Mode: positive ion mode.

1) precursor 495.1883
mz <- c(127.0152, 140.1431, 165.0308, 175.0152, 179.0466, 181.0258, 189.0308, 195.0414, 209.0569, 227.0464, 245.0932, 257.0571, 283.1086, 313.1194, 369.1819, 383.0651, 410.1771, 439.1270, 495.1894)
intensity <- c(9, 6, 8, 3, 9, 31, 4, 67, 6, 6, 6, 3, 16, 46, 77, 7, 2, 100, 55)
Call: Losses from the precursor: C4H8 to 439.1270. Formula candidates: C21H37O9P2+, score 0.70. Top candidate: [M+H]+ of C21H36O9P2. Under C21H37O9P2+: main product ions: 439.1270 C17H29O9P2+, 383.0651 C13H21O9P2+, 369.1819 C19H30O5P+, 313.1194 C15H22O5P+, 283.1086 C14H20O4P+, 245.0932 C11H18O4P+, 227.0464 C10H12O4P+, 209.0569 C7H14O5P+, 195.0414 C6H12O5P+, 181.0258 C5H10O5P+, 179.0466 C6H12O4P+, 165.0308 C5H10O4P+, 127.0152 C2H8O4P+. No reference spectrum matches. Eluted at 4.5 min.

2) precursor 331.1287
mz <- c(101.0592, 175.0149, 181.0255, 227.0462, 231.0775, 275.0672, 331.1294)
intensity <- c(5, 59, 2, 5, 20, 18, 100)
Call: Best ion formula, uncertain: C15H24O6P+. Eluted at 4.6 min.
Candidates for C15H23O6P [M+H]+, with the chance of each: 0.15 CCCCOP(=O)(OCC1(CO)COC1)Oc1ccccc1 (in silico) | 0.85 not listed
Peak assignments: 331.1294 = precursor | 275.0672 = C11H16O6P+ | 231.0775 = C10H16O4P+ | 227.0462 = C10H12O4P+ | 175.0149 = C6H8O4P+ | 101.0592 = C5H9O2+

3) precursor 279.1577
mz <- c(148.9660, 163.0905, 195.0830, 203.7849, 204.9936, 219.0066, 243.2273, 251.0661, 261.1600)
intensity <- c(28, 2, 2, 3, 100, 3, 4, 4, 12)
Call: The ion is C16H23O4+. A better scan would help confirm this. Much of the strong signal is not assigned to this ion. Eluted at 4.7 min.

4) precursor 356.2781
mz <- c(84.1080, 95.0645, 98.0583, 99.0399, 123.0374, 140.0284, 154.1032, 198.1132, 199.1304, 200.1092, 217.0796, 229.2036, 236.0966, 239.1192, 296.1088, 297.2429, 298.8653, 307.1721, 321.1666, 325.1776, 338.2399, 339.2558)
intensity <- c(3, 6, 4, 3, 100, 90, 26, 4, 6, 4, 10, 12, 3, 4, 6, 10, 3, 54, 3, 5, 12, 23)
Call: Best ion formula, uncertain: C20H38NO4+. A better scan would help confirm this. Much of the strong signal is not assigned to this ion. Eluted at 4.8 min.

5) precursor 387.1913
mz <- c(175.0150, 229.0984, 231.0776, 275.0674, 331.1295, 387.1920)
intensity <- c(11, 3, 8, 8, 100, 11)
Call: Best ion formula, uncertain: C21H27N2O5+. Another ion of the same compound would help confirm this. Eluted at 5.0 min.

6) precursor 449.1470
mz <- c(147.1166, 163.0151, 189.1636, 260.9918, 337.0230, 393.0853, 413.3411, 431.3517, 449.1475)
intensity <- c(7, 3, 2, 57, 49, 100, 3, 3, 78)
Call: Losses from the precursor: C4H8 to 393.0853. Low-mass fragments fit 147.1166 C11H15+. Formula candidates: C19H31O8P2+, score 0.16; C24H27NaO5P+, score 0.08. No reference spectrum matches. Eluted at 5.0 min.

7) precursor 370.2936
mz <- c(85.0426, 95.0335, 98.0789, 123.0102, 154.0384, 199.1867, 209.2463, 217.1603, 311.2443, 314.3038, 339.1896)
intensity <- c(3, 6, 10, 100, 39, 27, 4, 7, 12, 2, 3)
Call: The ion is C21H40NO4+. A better scan would help confirm this. Much of the strong signal is not assigned to this ion. Eluted at 5.2 min.

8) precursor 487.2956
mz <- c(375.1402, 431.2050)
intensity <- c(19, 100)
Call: The ion is C29H44O4P+. A better scan would help confirm this. Much of the strong signal is not assigned to this ion. Eluted at 5.3 min.

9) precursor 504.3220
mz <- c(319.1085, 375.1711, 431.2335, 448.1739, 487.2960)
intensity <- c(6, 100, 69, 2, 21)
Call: Best ion formula, uncertain: C29H47NO4P+. Eluted at 5.4 min.
Candidates for C29H43O4P [M+NH4]+, with the chance of each: 0.47 CC(C)(C)c1cc2c(c(C(C)(C)C)c1)OP(=O)(O)Oc1c(cc(C(C)(C)C)cc1C(C)(C)C)C2 | 0.53 not listed
Peak assignments: 487.2960 = C29H44O4P+ | 431.2335 = C25H36O4P+ | 375.1711 = C21H28O4P+ | 319.1085 = C17H20O4P+

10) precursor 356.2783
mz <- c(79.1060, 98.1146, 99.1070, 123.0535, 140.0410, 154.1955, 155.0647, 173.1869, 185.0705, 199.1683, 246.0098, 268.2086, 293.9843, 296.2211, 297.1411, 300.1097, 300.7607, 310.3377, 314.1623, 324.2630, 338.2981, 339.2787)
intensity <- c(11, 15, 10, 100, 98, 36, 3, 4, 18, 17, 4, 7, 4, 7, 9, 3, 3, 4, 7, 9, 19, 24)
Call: Best ion formula, uncertain: C20H38NO4+. A better scan would help confirm this. Eluted at 5.5 min.

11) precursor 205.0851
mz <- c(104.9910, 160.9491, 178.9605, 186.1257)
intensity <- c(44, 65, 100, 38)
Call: Best ion formula, uncertain: C12H13O3+. A better scan would help confirm this. Eluted at 5.5 min.

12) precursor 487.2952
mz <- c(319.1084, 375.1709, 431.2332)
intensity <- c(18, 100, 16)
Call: Tentatively CC(C)(C)c1cc2c(c(C(C)(C)C)c1)OP(=O)(O)Oc1c(cc(C(C)(C)C)cc1C(C)(C)C)C2 (C29H43O4P, [M+H]+). Class: Organic phosphoric acids and derivatives. Eluted at 5.8 min.
Candidates for C29H43O4P [M+H]+, with the chance of each: 0.54 CC(C)(C)c1cc2c(c(C(C)(C)C)c1)OP(=O)(O)Oc1c(cc(C(C)(C)C)cc1C(C)(C)C)C2 | 0.04 CC(C)(C)c1ccc2c(C(C)(C)C)c1Cc1c(C(C)(C)C)ccc(c1C(C)(C)C)OP(=O)(O)O2 | 0.04 COP1(=O)Oc2c(cc(C(C)(C)C)cc2C(C)(C)C)-c2cc(C(C)(C)C)cc(C(C)(C)C)c2O1 | 0.04 CC(C)(C)c1cc2c(c(C(C)(C)C)c1)Cc1c(cc(C(C)(C)C)cc1C(C)(C)C)OP(=O)(O)O2 | 0.34 not listed
Peak assignments: 431.2332 = C25H36O4P+ | 375.1709 = C21H28O4P+ | 319.1084 = C17H20O4P+

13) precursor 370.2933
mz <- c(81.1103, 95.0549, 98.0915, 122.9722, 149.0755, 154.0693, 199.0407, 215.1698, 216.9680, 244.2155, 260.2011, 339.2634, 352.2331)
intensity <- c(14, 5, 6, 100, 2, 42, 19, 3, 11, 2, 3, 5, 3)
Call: Best ion formula, uncertain: C21H40NO4+. A better scan would help confirm this. Much of the strong signal is not assigned to this ion. Eluted at 5.9 min.

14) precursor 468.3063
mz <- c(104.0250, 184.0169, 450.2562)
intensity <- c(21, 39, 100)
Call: The ion is C22H47NO7P+. A better scan would help confirm this. Much of the strong signal is not assigned to this ion. Eluted at 6.1 min.

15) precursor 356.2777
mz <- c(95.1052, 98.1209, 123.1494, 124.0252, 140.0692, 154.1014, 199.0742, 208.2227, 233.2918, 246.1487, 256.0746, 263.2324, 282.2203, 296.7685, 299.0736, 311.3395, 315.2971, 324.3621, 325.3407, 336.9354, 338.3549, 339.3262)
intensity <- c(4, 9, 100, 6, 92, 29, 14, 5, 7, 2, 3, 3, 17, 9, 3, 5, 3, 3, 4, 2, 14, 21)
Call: Best ion formula, uncertain: C20H38NO4+. Eluted at 6.2 min.

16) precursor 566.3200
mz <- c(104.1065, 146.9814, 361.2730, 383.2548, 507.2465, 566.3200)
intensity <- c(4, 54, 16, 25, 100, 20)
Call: Probably LPC 20:4, C28H50NO7P, as [M+Na]+. Eluted at 6.5 min.
Peak assignments: 566.3200 = precursor | 507.2465 = C25H41NaO7P+ | 361.2730 = C23H37O3+ | 146.9814 = C2H5NaO4P+ | 104.1065 = C5H14NO+

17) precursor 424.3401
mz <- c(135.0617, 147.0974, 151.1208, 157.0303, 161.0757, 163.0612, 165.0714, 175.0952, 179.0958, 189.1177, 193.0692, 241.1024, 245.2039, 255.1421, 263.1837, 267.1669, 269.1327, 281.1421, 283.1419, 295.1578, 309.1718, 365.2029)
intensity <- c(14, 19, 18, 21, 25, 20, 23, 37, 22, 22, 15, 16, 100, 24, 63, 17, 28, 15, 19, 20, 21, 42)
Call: Best ion formula, uncertain: C25H46NO4+. A better scan would help confirm this. Eluted at 6.5 min.

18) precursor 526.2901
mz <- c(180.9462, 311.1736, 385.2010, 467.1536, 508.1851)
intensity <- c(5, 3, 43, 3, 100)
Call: Best ion formula, uncertain: C27H45NO7P+. A better scan would help confirm this. Much of the strong signal is not assigned to this ion. Eluted at 6.7 min.

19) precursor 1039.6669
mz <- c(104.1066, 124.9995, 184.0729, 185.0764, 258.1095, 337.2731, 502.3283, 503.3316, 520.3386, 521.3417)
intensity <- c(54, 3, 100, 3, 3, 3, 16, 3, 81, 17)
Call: Best ion formula, uncertain: C52H101N2O14P2+. Eluted at 6.8 min.
Peak assignments: 184.0729 = C5H15NO4P+ | 104.1066 = C5H14NO+

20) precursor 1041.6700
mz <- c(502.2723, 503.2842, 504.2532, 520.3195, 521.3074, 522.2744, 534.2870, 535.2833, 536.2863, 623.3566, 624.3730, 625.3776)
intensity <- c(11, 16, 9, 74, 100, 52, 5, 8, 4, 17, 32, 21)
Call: Best ion formula, uncertain: C52H101N2O14P2+. What was isolated is the M+2 isotope of that ion. Eluted at 6.8 min.

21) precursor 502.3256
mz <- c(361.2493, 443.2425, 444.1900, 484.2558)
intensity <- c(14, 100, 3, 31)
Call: Best ion formula, uncertain: C26H49NO6P+. A better scan would help confirm this. Eluted at 6.8 min.

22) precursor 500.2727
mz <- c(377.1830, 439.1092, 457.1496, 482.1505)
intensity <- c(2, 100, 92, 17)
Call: The ion is C23H44NNaO7P+. A better scan would help confirm this. Much of the strong signal is not assigned to this ion. Eluted at 7.0 min.

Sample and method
Source: Homo sapiens
Instrument: LTQ Velos ETD
Study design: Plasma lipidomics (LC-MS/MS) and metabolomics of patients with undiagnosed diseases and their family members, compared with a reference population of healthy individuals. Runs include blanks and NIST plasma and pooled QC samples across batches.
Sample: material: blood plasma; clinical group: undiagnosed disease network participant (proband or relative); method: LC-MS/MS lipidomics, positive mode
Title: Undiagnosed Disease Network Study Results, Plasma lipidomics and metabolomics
